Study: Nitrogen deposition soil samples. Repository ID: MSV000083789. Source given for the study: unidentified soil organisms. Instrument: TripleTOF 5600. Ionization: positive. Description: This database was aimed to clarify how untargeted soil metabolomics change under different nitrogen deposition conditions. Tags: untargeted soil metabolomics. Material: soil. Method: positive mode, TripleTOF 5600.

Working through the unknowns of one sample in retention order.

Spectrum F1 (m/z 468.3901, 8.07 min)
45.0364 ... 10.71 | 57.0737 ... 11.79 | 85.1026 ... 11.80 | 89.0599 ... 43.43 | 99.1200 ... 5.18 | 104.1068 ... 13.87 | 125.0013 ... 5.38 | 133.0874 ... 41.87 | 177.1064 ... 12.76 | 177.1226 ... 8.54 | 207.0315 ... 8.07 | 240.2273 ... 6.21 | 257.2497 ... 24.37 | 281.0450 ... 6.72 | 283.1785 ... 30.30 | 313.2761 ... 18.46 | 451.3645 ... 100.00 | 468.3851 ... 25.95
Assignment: C24H54NO7+; most likely C24H50O7 as [M+NH4]+. No structure assigned.
Peaks:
- m/z 85.1026 C6H13+
- m/z 257.2497 C16H33O2+
- m/z 283.1785 C12H27O7+
- m/z 451.3645 C24H51O7+ (NH3 lost)
- m/z 468.3851 precursor
Ranked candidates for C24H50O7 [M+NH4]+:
- Hexaethylene glycol monododecyl ether, CCCCCCCCCCCCOCCOCCOCCOCCOCCOCCO 38%
- not listed 62%

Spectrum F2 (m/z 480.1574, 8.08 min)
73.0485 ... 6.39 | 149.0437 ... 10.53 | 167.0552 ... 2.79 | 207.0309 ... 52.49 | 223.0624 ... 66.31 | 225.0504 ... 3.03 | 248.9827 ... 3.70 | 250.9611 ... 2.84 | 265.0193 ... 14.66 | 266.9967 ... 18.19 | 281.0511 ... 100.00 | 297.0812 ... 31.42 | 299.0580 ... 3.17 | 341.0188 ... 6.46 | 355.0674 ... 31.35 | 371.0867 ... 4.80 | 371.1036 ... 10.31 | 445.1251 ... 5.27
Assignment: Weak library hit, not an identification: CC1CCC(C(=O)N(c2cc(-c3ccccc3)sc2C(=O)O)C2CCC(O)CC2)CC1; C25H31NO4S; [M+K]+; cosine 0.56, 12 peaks. No formula scored well.

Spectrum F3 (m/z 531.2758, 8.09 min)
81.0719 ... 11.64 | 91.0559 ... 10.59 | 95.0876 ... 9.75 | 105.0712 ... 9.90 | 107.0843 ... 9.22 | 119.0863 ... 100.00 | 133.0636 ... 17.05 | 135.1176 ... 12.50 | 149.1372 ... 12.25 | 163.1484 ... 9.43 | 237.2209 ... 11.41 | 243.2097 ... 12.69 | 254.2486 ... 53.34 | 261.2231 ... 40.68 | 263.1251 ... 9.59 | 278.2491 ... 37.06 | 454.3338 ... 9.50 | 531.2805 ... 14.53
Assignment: Best ion formula, uncertain: C33H39O6+. This ion alone may not settle the call.
Peaks:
- m/z 91.0559 C7H7+
- m/z 105.0712 C8H9+
- m/z 107.0843 C8H11+
- m/z 119.0863 C9H11+
- m/z 133.0636 C9H9O+
- m/z 135.1176 C10H15+
- m/z 163.1484 C12H19+
- m/z 237.2209 C16H29O+
- m/z 243.2097 C18H27+
- m/z 261.2231 C18H29O+
- m/z 531.2805 precursor

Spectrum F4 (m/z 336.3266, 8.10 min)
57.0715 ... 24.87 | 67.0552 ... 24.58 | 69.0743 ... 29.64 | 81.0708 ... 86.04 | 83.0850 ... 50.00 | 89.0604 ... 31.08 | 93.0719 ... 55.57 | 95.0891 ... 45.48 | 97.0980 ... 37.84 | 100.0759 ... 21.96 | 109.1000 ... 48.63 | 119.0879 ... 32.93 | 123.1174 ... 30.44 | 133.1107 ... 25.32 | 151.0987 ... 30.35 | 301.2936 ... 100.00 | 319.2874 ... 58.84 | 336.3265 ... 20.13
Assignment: Best ion formula, uncertain: C22H42NO+.

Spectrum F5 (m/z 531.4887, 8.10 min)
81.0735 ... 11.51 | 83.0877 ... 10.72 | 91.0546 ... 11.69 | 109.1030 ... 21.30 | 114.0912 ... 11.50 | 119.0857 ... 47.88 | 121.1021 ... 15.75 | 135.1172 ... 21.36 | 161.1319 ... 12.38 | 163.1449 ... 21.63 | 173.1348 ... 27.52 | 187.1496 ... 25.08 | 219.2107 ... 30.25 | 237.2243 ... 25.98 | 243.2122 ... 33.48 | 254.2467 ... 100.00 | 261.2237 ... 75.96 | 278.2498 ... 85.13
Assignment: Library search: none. Formula candidates: C34H63N2O2+, score 0.66. The first would be C34H62N2O2 as [M+H]+. Under C34H63N2O2+: main product ions: 278.2498 C18H32NO+, 261.2237 C18H29O+, 254.2467 C16H32NO+, 243.2122 C18H27+, 219.2107 C16H27+, 187.1496 C14H19+, 163.1449 C7H19N2O2+, 161.1319 C12H17+, 135.1172 C10H15+, 121.1021 C9H13+, 119.0857 C9H11+, 114.0912 C6H12NO+, 91.0546 C7H7+.

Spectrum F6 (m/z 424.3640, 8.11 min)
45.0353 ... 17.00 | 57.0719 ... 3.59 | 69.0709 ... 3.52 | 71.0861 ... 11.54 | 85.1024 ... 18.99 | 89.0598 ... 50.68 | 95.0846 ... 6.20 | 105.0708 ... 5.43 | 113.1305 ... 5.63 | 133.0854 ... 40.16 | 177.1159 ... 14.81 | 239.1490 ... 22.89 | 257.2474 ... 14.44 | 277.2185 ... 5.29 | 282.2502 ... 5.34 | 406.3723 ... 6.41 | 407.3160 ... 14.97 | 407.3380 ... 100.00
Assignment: [M+NH4]+ of C22H46O6; probably Laureth-5, CCCCCCCCCCCCOCCOCCOCCOCCOCCO or a near isomer.
Peaks:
- m/z 71.0861 C5H11+
- m/z 85.1024 C6H13+
- m/z 95.0846 C7H11+
- m/z 105.0708 C8H9+
- m/z 239.1490 C10H23O6+
- m/z 407.3380 C22H47O6+ (NH3 lost)
Ranked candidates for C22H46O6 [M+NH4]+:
- Laureth-5, CCCCCCCCCCCCOCCOCCOCCOCCOCCO 77%
- not listed 23%

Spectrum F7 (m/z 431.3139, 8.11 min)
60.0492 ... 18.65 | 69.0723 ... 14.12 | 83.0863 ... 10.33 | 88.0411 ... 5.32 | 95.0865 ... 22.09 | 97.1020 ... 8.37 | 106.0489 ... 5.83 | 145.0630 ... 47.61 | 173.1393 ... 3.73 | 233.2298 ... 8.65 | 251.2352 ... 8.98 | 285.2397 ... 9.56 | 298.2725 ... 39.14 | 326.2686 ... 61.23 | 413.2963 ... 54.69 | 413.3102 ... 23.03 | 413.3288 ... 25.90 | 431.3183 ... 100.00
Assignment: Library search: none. No formula scored well. Low-mass fragments fit 106.0489 C3H8NO3+, 97.1020 C7H13+, 95.0865 C7H11+, 88.0411 C3H6NO2+, 83.0863 C6H11+.

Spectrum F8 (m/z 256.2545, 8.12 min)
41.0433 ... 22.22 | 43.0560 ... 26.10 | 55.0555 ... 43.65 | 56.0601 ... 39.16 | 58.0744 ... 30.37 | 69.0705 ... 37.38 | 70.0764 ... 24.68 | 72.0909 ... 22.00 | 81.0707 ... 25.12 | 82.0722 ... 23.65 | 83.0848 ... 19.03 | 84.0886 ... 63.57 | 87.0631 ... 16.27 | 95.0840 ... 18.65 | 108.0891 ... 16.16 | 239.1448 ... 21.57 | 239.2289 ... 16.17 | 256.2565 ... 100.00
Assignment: Best ion formula, uncertain: C16H32NO+. The selected precursor is its M+2 isotope peak.

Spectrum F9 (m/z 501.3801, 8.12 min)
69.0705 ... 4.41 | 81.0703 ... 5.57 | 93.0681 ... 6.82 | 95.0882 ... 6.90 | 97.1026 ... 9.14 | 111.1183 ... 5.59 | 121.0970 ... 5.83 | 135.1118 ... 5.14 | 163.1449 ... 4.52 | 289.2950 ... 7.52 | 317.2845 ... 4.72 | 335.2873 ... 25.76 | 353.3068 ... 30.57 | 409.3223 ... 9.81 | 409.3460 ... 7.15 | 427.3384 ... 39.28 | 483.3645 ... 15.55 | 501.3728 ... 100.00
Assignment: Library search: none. No formula scored well. Low-mass fragments fit 135.1118 C5H15N2O2+, 111.1183 C8H15+, 97.1026 C7H13+, 81.0703 C6H9+, 69.0705 C5H9+.

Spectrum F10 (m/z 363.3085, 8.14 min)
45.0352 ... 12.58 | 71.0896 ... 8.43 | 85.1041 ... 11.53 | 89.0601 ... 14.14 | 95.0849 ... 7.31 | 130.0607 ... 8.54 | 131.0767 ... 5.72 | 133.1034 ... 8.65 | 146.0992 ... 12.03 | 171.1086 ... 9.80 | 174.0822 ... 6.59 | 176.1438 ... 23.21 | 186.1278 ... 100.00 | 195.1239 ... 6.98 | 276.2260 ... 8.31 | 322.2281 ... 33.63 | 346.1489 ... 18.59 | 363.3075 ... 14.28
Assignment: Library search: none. No formula scored well. Low-mass fragments fit 89.0601 C4H9O2+, 45.0352 C2H5O+.

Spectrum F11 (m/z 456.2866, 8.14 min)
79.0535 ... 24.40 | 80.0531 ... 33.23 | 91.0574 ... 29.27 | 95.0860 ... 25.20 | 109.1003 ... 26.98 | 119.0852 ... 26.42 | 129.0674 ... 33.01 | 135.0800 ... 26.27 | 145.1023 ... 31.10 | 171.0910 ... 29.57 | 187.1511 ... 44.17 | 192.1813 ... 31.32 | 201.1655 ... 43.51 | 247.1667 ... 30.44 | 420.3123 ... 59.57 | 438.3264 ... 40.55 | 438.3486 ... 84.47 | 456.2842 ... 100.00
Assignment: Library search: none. No formula scored well. Precursor loses HCl to 420.3123. Low-mass fragments fit 145.1023 C11H13+, 95.0860 C7H11+.

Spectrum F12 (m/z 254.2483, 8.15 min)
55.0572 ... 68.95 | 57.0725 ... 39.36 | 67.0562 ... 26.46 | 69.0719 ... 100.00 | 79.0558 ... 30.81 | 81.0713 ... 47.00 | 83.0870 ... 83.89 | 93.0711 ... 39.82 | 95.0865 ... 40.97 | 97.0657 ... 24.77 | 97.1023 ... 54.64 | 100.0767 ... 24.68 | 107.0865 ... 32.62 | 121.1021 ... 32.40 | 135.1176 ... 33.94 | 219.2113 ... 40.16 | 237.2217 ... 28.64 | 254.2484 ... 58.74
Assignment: Ion formula C16H32NO+; adduct and structure open.
Peaks:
- m/z 79.0558 C6H7+
- m/z 81.0713 C6H9+
- m/z 83.0870 C6H11+
- m/z 93.0711 C7H9+
- m/z 95.0865 C7H11+
- m/z 97.0657 C6H9O+
- m/z 97.1023 C7H13+
- m/z 100.0767 C5H10NO+
- m/z 107.0865 C8H11+
- m/z 121.1021 C9H13+
- m/z 135.1176 C10H15+
- m/z 219.2113 C16H27+ (H2O + NH3 lost)
- m/z 237.2217 C16H29O+ (NH3 lost)
- m/z 254.2484 precursor

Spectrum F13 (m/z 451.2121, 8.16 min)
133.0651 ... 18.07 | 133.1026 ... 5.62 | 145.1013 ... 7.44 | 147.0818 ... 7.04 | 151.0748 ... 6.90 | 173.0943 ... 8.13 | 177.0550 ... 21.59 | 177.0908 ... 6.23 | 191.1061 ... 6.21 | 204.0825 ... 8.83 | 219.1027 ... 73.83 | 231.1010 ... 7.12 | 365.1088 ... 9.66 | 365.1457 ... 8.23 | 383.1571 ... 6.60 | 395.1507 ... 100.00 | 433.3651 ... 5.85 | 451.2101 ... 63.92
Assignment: C27H31O6+; most likely C27H30O6 as [M+H]+. No structure assigned.
Peaks:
- m/z 133.0651 C9H9O+
- m/z 133.1026 C10H13+
- m/z 145.1013 C11H13+
- m/z 147.0818 C10H11O+
- m/z 151.0748 C9H11O2+
- m/z 177.0550 C10H9O3+
- m/z 177.0908 C11H13O2+
- m/z 191.1061 C12H15O2+
- m/z 219.1027 C13H15O3+
- m/z 231.1010 C14H15O3+
- m/z 395.1507 C23H23O6+ (C4H8 lost)
- m/z 451.2101 precursor

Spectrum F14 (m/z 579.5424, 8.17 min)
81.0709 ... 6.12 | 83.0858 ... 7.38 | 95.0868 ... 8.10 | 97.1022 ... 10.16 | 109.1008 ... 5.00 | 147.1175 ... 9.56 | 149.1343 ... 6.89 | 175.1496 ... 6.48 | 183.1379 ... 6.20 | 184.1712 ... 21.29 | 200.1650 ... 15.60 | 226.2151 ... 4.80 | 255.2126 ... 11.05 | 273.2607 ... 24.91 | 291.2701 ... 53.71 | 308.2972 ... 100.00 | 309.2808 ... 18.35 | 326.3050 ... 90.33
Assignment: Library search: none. No formula scored well. Low-mass fragments fit 149.1343 C11H17+, 147.1175 C11H15+, 97.1022 C7H13+, 95.0868 C7H11+, 83.0858 C6H11+, 81.0709 C6H9+.

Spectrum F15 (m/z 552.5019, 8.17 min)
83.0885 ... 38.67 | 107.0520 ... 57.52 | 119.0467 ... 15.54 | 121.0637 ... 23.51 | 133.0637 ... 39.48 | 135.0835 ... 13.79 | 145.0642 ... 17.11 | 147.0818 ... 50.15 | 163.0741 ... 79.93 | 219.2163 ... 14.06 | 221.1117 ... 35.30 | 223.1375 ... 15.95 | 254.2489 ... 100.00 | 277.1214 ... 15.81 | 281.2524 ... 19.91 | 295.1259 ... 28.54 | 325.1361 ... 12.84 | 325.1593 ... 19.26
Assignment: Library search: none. No formula scored well.

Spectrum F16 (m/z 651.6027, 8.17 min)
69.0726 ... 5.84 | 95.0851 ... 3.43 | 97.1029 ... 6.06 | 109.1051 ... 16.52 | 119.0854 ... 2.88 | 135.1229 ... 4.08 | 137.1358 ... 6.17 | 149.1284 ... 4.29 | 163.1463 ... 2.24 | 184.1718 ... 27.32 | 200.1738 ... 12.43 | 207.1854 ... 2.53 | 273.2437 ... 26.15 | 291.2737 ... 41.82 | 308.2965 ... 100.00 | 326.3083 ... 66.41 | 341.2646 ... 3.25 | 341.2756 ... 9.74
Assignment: Best ion formula, uncertain: C40H79N2O4+.
Peaks:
- m/z 97.1029 C7H13+
- m/z 149.1284 C6H17N2O2+
- m/z 184.1718 C11H22NO+
- m/z 273.2437 C16H33O3+
- m/z 308.2965 C20H38NO+
- m/z 326.3083 C20H40NO2+

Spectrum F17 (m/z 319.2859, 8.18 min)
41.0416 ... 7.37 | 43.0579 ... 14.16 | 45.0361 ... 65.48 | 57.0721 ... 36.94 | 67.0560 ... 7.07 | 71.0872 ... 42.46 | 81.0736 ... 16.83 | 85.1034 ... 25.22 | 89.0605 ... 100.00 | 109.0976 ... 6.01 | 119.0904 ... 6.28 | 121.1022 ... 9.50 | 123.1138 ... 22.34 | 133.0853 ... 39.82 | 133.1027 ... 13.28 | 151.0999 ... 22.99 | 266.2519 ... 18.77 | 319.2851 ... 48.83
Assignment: Best ion formula, uncertain: C18H39O4+. This scan alone may not settle the call.

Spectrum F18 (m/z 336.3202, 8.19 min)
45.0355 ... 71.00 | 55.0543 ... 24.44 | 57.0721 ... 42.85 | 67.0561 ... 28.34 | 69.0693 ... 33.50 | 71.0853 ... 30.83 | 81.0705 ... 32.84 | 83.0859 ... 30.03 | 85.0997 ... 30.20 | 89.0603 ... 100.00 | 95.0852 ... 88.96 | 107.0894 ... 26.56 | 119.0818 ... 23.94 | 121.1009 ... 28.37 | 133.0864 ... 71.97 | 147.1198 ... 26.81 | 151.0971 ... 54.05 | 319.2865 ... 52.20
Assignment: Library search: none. No formula scored well. Low-mass fragments fit 89.0603 C4H9O2+, 83.0859 C6H11+, 81.0705 C6H9+, 71.0853 C5H11+, 69.0693 C5H9+, 55.0543 C4H7+. Often a marker: 89.0603 (polyethylene glycol unit); isomers are possible.

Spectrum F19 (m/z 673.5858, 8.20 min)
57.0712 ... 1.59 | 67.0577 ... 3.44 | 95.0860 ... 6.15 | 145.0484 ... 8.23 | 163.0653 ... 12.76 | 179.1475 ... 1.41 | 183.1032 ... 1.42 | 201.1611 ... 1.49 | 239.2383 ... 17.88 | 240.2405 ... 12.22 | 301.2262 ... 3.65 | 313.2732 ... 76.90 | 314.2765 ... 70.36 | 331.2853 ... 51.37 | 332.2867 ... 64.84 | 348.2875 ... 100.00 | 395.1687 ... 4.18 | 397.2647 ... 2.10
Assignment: Best ion formula, uncertain: C40H78N2NaO4+.
Peaks:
- m/z 95.0860 C7H11+
- m/z 239.2383 C16H31O+
- m/z 313.2732 C19H37O3+
- m/z 331.2853 C19H39O4+

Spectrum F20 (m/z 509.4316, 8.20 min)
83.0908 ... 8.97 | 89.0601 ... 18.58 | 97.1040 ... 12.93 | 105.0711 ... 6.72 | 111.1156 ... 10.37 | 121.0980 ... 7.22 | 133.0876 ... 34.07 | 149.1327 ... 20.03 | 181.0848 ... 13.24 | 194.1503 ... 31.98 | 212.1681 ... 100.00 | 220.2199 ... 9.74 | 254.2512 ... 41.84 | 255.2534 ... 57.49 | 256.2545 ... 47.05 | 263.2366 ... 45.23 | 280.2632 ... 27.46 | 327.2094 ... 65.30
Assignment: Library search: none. No formula scored well. Low-mass fragments fit 111.1156 C8H15+, 89.0601 C4H9O2+. Often a marker: 89.0601 (polyethylene glycol unit); isomers are possible.

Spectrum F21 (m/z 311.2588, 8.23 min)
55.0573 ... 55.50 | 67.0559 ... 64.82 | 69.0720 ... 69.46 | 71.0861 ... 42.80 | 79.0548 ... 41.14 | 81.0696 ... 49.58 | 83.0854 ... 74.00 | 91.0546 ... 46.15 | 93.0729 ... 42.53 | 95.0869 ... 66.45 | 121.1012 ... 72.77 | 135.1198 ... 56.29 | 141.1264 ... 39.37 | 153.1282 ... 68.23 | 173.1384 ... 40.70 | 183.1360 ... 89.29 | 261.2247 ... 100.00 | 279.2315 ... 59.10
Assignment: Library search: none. No formula scored well. Precursor loses CH4O to 279.2315. Low-mass fragments fit 95.0869 C7H11+, 91.0546 C7H7+, 83.0854 C6H11+, 79.0548 C6H7+, 71.0861 C5H11+, 67.0559 C5H7+. Often a marker: 91.0546 (benzyl or tropylium); isomers are possible.

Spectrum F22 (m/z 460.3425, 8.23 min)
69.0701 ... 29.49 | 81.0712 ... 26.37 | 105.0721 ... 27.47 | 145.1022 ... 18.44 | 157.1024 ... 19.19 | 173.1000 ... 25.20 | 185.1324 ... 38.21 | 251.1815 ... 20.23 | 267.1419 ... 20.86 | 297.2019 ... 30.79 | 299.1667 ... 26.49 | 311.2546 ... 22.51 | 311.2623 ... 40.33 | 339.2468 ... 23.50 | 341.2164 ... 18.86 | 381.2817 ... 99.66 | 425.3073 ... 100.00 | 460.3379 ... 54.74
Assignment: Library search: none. No formula scored well. Precursor loses H2O + NH3 to 425.3073. Low-mass fragments fit 157.1024 C12H13+, 145.1022 C11H13+, 81.0712 C6H9+, 69.0701 C5H9+.

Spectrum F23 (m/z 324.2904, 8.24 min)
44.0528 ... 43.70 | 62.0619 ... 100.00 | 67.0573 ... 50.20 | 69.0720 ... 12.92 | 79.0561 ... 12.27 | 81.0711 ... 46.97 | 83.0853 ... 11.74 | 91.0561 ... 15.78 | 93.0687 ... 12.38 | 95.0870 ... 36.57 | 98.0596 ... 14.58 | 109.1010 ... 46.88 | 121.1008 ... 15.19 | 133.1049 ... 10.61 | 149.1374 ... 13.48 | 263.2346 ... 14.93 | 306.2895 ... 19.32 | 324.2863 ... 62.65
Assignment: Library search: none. No formula scored well. Low-mass fragments fit 95.0870 C7H11+, 83.0853 C6H11+, 81.0711 C6H9+.

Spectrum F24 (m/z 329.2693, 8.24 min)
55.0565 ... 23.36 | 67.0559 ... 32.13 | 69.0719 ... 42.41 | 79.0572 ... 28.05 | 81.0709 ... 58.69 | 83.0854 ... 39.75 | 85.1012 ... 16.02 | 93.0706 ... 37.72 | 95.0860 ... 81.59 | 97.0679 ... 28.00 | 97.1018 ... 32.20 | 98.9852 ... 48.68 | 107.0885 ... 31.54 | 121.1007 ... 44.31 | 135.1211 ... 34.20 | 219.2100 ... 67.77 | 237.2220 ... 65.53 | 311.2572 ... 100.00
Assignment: Tentatively the lipid MG 16:1 (C19H36O4, [M+H]+).
Peaks:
- m/z 67.0559 C5H7+
- m/z 81.0709 C6H9+
- m/z 83.0854 C6H11+
- m/z 85.1012 C6H13+
- m/z 93.0706 C7H9+
- m/z 95.0860 C7H11+
- m/z 97.1018 C7H13+
- m/z 121.1007 C9H13+
- m/z 219.2100 C16H27+
- m/z 237.2220 C16H29O+ (C3H8O3 lost)
- m/z 311.2572 C19H35O3+ (H2O lost)

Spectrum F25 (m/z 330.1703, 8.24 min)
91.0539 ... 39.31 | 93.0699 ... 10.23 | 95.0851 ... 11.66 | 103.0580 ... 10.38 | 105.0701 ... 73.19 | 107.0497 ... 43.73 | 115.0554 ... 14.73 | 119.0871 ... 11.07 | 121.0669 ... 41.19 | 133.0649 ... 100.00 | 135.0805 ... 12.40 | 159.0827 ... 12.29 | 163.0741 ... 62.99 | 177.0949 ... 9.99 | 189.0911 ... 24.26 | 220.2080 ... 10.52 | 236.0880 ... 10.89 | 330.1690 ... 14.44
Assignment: Tentatively c1cc(OCC2CO2)ccc1Cc1ccc(OCC2CO2)cc1 or a related isomer (C19H20O4, [M+NH4]+). Likely class: Benzene and substituted derivatives.
Peaks:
- m/z 91.0539 C7H7+
- m/z 93.0699 C7H9+
- m/z 95.0851 C7H11+
- m/z 105.0701 C8H9+
- m/z 107.0497 C7H7O+
- m/z 115.0554 C9H7+
- m/z 119.0871 C9H11+
- m/z 133.0649 C9H9O+
- m/z 135.0805 C9H11O+
- m/z 163.0741 C10H11O2+
- m/z 189.0911 C12H13O2+
- m/z 330.1690 precursor
Ranked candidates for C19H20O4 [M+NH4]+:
- c1cc(OCC2CO2)ccc1Cc1ccc(OCC2CO2)cc1 30%
- c1ccc(OCC2CO2)c(Cc2ccccc2OCC2CO2)c1 12%
- c1ccc(OCC2CO2)c(Cc2ccc(OCC3CO3)cc2)c1 7%
- not listed 51%
